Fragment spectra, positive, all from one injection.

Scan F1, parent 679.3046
ms2 = [(86.0607, 10, "C4H8NO+"), (86.0970, 10, "C5H12N+"), (127.0869, 16, "C6H11N2O+"), (141.1023, 7, "C7H13N2O+"), (155.0817, 16, "C7H11N2O2+"), (165.1024, 12, "C9H13N2O+"), (169.0973, 10, "C8H13N2O2+"), (171.0766, 7, "C7H11N2O3+"), (189.0872, 53, "C7H13N2O4+"), (211.1080, 7, "C10H15N2O3+"), (244.1293, 25, "C10H18N3O4+"), (266.1137, 30, "C12H16N3O4+"), (268.1291, 5, "C12H18N3O4+"), (286.1399, 100, "C12H20N3O5+"), (309.1559, 11), (333.1562, 8), (337.1510, 15), (343.1617, 10), (366.1777, 7), (379.1617, 7), (394.1724, 28), (408.1862, 9), (414.1988, 8), (436.1804, 11), (511.2519, 18), (533.2357, 4, "C24H33N6O8+")]
Which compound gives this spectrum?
Likely formula C29H42N8O11 ([M+H]+, ion C29H43N8O11+). A better scan would help confirm this. RT = 131 s

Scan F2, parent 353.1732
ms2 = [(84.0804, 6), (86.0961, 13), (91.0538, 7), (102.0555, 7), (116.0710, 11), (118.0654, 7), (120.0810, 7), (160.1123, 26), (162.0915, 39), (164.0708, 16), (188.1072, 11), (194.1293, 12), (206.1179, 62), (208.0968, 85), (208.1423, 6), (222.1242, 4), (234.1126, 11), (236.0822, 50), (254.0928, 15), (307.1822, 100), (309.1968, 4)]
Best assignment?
Reads as calcium adduct ion (CaC14H30N2O4Na+). RT = 213 s

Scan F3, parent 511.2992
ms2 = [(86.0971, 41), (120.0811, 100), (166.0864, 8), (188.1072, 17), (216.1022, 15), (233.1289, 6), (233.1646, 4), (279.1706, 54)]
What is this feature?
Low-mass fragments fit 120.0811 C8H10N+, 86.0971 C5H12N+. Commonly read as 120.0811 (phenylalanine immonium), 86.0971 (leucine or isoleucine immonium), though other structures fit. Candidate ion formulas, none certain: C26H43N2O8+ (score 0.10, explains 98%). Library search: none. RT = 212 s

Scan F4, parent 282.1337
ms2 = [(84.0450, 5, "C4H6NO+"), (85.0290, 5, "C4H5O2+"), (100.0762, 13, "C5H10NO+"), (107.0860, 18, "C8H11+"), (152.1071, 5, "C9H14NO+"), (170.0812, 8, "C8H12NO3+"), (180.0656, 16, "C9H10NO3+"), (181.1336, 10), (190.1227, 16, "C12H16NO+ loss of C2H4O4"), (208.1334, 5, "C12H18NO2+ loss of C2H2O3"), (218.1177, 40, "C13H16NO2+ loss of CH2O2 + H2O"), (236.1282, 100, "C13H18NO3+ loss of CH2O2"), (241.1547, 39), (264.1231, 23, "C14H18NO4+ loss of H2O"), (282.1332, 26, "precursor")]
Which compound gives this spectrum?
Likely formula C14H19NO5 ([M+H]+, ion C14H20NO5+). RT = 256 s

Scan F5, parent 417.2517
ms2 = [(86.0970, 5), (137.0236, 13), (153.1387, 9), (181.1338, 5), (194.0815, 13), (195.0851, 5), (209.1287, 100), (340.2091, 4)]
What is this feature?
Possibly a dimer of the ion at 209.1287. Low-mass fragments fit 153.1387 C9H17N2+, 86.0970 C5H12N+. Formula: undetermined. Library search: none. RT = 237 s

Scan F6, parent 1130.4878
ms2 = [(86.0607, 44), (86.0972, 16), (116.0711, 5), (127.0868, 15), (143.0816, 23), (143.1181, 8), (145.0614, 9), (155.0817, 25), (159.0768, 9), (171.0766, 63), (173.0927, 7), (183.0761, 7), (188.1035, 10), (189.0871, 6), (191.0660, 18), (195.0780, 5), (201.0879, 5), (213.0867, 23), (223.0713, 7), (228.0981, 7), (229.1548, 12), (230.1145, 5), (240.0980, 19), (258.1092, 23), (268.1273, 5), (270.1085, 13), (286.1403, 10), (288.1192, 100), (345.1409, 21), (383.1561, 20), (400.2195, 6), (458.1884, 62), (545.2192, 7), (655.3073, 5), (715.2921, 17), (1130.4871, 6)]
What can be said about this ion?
Low-mass fragments fit 171.0766 C7H11N2O3+, 159.0768 C6H11N2O3+, 143.1181 C7H15N2O+, 143.0816 C6H11N2O2+, 127.0868 C6H11N2O+, 116.0711 C5H10NO2+, 86.0972 C5H12N+, 86.0607 C4H8NO+. Commonly read as 86.0972 (leucine or isoleucine immonium), though other structures fit. Formula: undetermined. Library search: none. RT = 103 s

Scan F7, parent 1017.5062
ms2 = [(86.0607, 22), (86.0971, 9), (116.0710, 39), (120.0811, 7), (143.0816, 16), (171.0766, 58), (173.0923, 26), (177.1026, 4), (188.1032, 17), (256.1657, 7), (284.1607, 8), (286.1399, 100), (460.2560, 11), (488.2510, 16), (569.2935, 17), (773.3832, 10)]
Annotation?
Low-mass fragments fit 173.0923 C7H13N2O3+, 171.0766 C7H11N2O3+, 143.0816 C6H11N2O2+, 120.0811 C8H10N+, 116.0710 C5H10NO2+, 86.0971 C5H12N+, 86.0607 C4H8NO+. Formula: undetermined. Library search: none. RT = 208 s

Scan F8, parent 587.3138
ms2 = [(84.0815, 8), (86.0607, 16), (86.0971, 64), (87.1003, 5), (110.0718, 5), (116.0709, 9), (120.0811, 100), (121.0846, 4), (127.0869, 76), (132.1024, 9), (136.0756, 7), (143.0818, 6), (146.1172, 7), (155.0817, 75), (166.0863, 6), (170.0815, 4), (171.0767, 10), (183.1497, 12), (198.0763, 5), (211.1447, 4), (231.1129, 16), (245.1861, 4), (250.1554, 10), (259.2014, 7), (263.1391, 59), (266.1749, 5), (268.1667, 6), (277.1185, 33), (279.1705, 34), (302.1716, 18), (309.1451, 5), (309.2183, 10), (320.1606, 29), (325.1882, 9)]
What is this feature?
Low-mass fragments fit 171.0767 C7H11N2O3+, 143.0818 C6H11N2O2+, 132.1024 C6H14NO2+, 127.0869 C6H11N2O+, 120.0811 C8H10N+, 116.0709 C5H10NO2+, 86.0971 C5H12N+, 86.0607 C4H8NO+, 84.0815 C5H10N+. Commonly read as 120.0811 (phenylalanine immonium), 86.0971 (leucine or isoleucine immonium), though other structures fit. Candidate ion formulas, none certain: C23H47N4O13+ (score 0.16, explains 97%); C35H43N2O6+ (score 0.09, explains 100%). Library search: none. RT = 215 s

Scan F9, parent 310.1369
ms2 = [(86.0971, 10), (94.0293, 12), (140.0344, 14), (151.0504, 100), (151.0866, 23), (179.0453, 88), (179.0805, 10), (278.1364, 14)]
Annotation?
Low-mass fragments fit 140.0344 C6H6NO3+, 94.0293 C5H4NO+, 86.0971 C5H12N+. Formula: undetermined. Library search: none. RT = 281 s

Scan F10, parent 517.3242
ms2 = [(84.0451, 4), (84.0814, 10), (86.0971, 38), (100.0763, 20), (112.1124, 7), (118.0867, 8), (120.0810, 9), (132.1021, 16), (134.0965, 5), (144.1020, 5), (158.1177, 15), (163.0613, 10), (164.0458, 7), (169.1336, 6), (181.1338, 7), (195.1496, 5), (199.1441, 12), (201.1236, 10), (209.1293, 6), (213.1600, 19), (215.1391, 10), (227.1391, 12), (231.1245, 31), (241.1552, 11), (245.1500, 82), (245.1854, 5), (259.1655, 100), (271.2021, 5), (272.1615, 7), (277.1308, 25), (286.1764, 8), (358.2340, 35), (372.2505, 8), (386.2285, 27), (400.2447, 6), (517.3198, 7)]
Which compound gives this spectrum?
Possibly a dimer of the ion at 259.1655. Low-mass fragments fit 134.0965 C9H12N+, 120.0810 C8H10N+, 118.0867 C5H12NO2+, 112.1124 C7H14N+, 100.0763 C5H10NO+, 86.0971 C5H12N+, 84.0814 C5H10N+. Commonly read as 86.0971 (leucine or isoleucine immonium), though other structures fit. Candidate ion formulas, none certain: C24H45N4O8+ (score 0.17, explains 100%). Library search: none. RT = 233 s

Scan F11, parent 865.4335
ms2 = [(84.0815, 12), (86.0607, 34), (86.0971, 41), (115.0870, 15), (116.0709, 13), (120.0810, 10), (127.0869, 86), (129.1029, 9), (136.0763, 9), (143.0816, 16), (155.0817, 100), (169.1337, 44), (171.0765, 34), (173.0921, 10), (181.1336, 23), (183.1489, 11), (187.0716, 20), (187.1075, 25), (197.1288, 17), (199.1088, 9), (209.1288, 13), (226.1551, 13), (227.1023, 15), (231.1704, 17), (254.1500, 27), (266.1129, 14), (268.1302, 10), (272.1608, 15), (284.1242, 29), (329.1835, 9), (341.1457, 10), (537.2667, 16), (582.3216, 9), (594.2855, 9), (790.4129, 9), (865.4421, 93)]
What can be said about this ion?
Low-mass fragments fit 173.0921 C7H13N2O3+, 171.0765 C7H11N2O3+, 143.0816 C6H11N2O2+, 136.0763 C8H10NO+, 129.1029 C6H13N2O+, 127.0869 C6H11N2O+, 120.0810 C8H10N+, 116.0709 C5H10NO2+, 115.0870 C5H11N2O+, 86.0971 C5H12N+, 86.0607 C4H8NO+, 84.0815 C5H10N+. Commonly read as 86.0971 (leucine or isoleucine immonium), though other structures fit. Formula: undetermined. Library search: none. RT = 172 s

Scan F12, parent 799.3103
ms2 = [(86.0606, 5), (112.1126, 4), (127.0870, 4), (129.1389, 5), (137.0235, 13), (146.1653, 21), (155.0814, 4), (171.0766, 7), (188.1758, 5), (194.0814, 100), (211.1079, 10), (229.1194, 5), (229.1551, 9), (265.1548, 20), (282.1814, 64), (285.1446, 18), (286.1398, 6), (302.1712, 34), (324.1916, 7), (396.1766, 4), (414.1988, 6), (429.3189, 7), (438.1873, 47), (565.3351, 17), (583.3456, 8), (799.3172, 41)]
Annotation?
Low-mass fragments fit 171.0766 C7H11N2O3+, 146.1653 C7H20N3+, 86.0606 C4H8NO+. Formula: undetermined. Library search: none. RT = 110 s

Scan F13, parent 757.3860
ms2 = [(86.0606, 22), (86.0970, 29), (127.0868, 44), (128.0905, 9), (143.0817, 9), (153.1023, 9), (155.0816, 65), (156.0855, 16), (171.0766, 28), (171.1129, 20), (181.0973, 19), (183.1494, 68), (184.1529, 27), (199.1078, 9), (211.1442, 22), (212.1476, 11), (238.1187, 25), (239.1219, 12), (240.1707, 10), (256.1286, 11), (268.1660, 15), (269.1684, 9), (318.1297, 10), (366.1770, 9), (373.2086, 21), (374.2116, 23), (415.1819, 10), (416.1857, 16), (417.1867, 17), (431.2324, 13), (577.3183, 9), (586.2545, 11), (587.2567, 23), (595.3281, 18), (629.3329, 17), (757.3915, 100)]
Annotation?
Low-mass fragments fit 171.0766 C7H11N2O3+, 143.0817 C6H11N2O2+, 127.0868 C6H11N2O+, 86.0970 C5H12N+, 86.0606 C4H8NO+. Commonly read as 86.0970 (leucine or isoleucine immonium), though other structures fit. Formula: undetermined. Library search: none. RT = 151 s

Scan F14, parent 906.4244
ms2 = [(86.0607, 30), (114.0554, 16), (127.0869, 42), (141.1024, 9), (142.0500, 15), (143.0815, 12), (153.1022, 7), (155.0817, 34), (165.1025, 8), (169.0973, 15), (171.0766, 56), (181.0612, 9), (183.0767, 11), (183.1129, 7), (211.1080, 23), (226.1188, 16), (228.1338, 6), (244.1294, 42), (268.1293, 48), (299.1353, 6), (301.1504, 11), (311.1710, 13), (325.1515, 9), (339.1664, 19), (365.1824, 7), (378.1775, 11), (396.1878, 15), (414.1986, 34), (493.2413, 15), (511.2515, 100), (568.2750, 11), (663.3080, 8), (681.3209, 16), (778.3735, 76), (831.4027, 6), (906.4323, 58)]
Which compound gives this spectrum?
Low-mass fragments fit 171.0766 C7H11N2O3+, 165.1025 C9H13N2O+, 143.0815 C6H11N2O2+, 142.0500 C6H8NO3+, 127.0869 C6H11N2O+, 114.0554 C5H8NO2+, 86.0607 C4H8NO+. Formula: undetermined. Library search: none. RT = 82 s

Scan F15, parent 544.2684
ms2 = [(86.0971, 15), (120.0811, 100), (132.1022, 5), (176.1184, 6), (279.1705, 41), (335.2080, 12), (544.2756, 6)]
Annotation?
Low-mass fragments fit 120.0811 C8H10N+, 86.0971 C5H12N+. Commonly read as 120.0811 (phenylalanine immonium), 86.0971 (leucine or isoleucine immonium), though other structures fit. Formula: undetermined. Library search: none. RT = 217 s

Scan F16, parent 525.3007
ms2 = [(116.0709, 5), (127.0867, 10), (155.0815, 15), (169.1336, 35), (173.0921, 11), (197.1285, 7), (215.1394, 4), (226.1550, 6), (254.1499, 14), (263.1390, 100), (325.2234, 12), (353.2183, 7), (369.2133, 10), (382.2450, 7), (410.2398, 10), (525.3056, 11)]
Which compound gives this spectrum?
Low-mass fragments fit 173.0921 C7H13N2O3+, 127.0867 C6H11N2O+, 116.0709 C5H10NO2+. Formula: undetermined. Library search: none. RT = 155 s

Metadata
Sample origin: Alteromonas
MS platform: Q Exactive
Preparation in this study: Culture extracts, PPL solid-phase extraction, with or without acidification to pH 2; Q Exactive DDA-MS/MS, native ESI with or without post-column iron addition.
Extract: PPL SPE, acidified to pH 2
Genotype: wild type
Medium: iron-free medium
Data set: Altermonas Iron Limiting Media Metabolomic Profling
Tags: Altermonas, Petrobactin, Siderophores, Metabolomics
